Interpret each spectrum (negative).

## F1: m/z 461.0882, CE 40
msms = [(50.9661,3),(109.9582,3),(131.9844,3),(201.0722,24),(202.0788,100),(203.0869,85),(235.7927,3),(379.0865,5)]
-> Tentative formulas, best first: C23H17ClF3N2O3- (85% of fragment height). If right, neutral C23H18ClF3N2O3, [M-H]-. Retention time: 166 s.

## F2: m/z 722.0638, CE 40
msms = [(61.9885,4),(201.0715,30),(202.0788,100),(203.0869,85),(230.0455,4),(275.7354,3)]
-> No confident match or formula. Retention time: 167 s.

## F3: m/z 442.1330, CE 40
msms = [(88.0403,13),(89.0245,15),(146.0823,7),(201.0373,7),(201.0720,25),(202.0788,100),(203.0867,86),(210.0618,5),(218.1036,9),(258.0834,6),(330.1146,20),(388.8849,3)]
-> Low-mass fragments fit 146.0823 C6H12NO3-, 89.0245 C3H5O3-, 88.0403 C3H6NO2-. Retention time: 169 s.

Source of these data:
MS platform: Thermo Orbitrap Exploris 120
Preparation in this study: Cells extracted with cold 80% methanol, sonicated, dried and reconstituted. HILIC (Z-HILIC) LC with Orbitrap Exploris 120, negative ESI, full scan m/z 70-1050 at 120000 resolution, data-dependent MS2.
Run type: pooled QC
This injection: chromatography: HILIC; Atlantis Premier BEH Z-HILIC Column (2.1 × 100 mm, 1.7 μm); material: Tumor cells
Dataset: Metabolic Flux Analysis of Glycolysis and the Pentose Phosphate Pathway Using U-¹³C-Glucose Stable Isotope Tracing in Wild-type and sgTIGAR HT-29 Cl.16E Cells
Repository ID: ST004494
